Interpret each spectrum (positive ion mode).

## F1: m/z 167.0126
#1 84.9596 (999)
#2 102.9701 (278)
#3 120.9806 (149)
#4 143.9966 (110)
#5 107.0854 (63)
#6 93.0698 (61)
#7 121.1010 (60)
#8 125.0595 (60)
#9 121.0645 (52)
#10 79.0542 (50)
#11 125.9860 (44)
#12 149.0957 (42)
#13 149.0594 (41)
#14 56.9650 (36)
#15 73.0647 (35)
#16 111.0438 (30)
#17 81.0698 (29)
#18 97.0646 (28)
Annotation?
Likely inorganic or metal-containing ion. tR 1.7 min.

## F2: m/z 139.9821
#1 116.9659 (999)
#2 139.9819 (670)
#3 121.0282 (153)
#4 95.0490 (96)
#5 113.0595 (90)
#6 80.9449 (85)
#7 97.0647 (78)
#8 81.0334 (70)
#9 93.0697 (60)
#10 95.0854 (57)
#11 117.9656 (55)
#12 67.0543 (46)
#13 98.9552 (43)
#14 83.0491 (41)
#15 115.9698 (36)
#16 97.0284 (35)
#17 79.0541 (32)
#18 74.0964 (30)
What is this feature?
Not annotated. tR 1.6 min.

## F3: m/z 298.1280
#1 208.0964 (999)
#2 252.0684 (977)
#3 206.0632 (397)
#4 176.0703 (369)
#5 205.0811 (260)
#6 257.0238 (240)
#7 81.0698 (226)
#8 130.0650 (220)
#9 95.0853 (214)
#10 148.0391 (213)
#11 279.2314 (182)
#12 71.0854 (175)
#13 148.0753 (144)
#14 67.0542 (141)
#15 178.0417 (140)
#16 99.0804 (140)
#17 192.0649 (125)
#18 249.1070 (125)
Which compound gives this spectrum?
Tentative composition C14H20NO6+. tR 1.6 min.
Ranked candidates for C14H19NO6 [M+H]+: 0.12 Triticone E, CCC=C1C=CC(=O)C(O)C12C(=O)N(OC)C(C)(O)C2O | 0.88 other
Peak formulas, by exact mass: 208.0964: C11H14NO3+ | 192.0649: C10H10NO3+ | 176.0703: C10H10NO2+ | 148.0753: C9H10NO+ | 148.0391: C8H6NO2+ | 130.0650: C9H8N+ | 99.0804: C6H11O+ | 95.0853: C7H11+ | 81.0698: C6H9+ | 71.0854: C5H11+ | 67.0542: C5H7+

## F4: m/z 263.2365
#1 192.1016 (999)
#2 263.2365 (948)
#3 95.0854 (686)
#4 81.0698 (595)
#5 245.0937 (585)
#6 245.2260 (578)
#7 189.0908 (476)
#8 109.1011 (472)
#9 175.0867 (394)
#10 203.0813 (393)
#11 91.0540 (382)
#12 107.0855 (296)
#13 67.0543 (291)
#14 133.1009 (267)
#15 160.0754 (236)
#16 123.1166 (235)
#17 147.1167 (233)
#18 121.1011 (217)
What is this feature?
Losses from the precursor: H2O to 245.2260. Small ions: 147.1167 C11H15+, 133.1009 C10H13+, 123.1166 C9H15+, 109.1011 C8H13+, 107.0855 C8H11+, 95.0854 C7H11+, 91.0540 C7H7+, 81.0698 C6H9+, 67.0543 C5H7+. tR 1.7 min.

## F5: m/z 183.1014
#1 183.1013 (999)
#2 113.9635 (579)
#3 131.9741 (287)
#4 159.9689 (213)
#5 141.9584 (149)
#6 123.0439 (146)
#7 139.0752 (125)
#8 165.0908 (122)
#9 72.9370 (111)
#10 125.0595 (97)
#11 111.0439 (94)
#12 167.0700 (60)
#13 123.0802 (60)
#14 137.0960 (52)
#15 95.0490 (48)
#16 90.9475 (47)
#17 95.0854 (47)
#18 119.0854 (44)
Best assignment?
Ion C10H15O3+, likely [M+H]+ of C10H14O3; structure open. tR 1.7 min.

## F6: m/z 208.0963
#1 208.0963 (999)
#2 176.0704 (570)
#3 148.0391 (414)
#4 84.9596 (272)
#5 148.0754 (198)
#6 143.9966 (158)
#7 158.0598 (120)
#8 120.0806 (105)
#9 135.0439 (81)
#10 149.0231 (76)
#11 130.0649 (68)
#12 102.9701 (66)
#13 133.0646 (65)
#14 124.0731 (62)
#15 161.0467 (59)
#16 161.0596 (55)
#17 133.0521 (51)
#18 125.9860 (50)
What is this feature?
Tentative composition C11H14NO3+. tR 1.6 min.
Peak formulas, by exact mass: 208.0963: C11H14NO3+ (precursor) | 176.0704: C10H10NO2+ | 161.0596: C10H9O2+ | 161.0467: C9H7NO2+• | 158.0598: C10H8NO+ | 149.0231: C8H5O3+ | 148.0754: C9H10NO+ | 148.0391: C8H6NO2+ | 135.0439: C8H7O2+ | 133.0646: C9H9O+ | 130.0649: C9H8N+ | 120.0806: C8H10N+

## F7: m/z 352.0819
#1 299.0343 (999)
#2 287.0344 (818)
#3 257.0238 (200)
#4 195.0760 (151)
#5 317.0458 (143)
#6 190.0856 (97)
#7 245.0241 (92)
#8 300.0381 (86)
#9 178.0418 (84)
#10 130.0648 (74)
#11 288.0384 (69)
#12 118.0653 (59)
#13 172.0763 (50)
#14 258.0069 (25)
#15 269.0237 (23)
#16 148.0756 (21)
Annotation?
[M+NH4]+ of C13H16Cl2N2O4; best candidate, uncertain: CC(=O)Nc1ccc(C(O)C(CO)NC(=O)C(Cl)Cl)cc1. tR 1.7 min.
Ranked candidates for C13H16Cl2N2O4 [M+NH4]+: 0.67 CC(=O)Nc1ccc(C(O)C(CO)NC(=O)C(Cl)Cl)cc1 | 0.03 CC(=O)Nc1cccc(C(O)C(CO)NC(=O)C(Cl)Cl)c1 (in silico) | 0.30 other
Peak formulas, by exact mass: 317.0458: C13H15Cl2N2O3+ | 299.0343: C13H13Cl2N2O2+ | 287.0344: C12H13Cl2N2O2+ | 257.0238: C11H11Cl2N2O+ | 245.0241: C10H11Cl2N2O+ | 195.0760: C9H11N2O3+ | 190.0856: C11H12NO2+ | 178.0418: C10H9ClN+ | 172.0763: C11H10NO+ | 130.0648: C9H8N+ | 118.0653: C8H8N+

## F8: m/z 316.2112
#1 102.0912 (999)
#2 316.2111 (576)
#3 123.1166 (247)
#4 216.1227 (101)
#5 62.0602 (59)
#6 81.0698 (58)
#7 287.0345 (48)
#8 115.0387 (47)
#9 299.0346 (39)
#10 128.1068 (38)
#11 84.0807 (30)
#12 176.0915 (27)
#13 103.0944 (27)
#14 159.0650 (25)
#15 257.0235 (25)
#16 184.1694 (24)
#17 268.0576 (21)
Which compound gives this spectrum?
Ion C16H30NO5+, likely [M+H]+ of C16H29NO5; structure open. Class: Fatty Acyls. tR 1.7 min.
Ranked candidates for C16H29NO5 [M+H]+: 0.11 COC(=O)CCC(=O)OCCN1C(C)(C)CC(O)CC1(C)C | 0.03 CC1(C)CC(OC(=O)CCCC(=O)O)CC(C)(C)N1CCO (in silico) | 0.03 COC(=O)CCC(=O)OC1CC(C)(C)N(CCO)C(C)(C)C1 (in silico) | 0.83 other
Peak formulas, by exact mass: 316.2111: C16H30NO5+ (precursor) | 216.1227: C10H18NO4+ | 123.1166: C9H15+ | 115.0387: C5H7O3+ | 102.0912: C5H12NO+ | 81.0698: C6H9+ | 62.0602: C2H8NO+

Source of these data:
Source: Alternaria
MS platform: Q Exactive
Sample: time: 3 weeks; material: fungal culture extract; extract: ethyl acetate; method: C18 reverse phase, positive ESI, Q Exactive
Project: Chemical and Genetic Fungal Diversity
Tags: LCMS, ALTERNARIA
Repository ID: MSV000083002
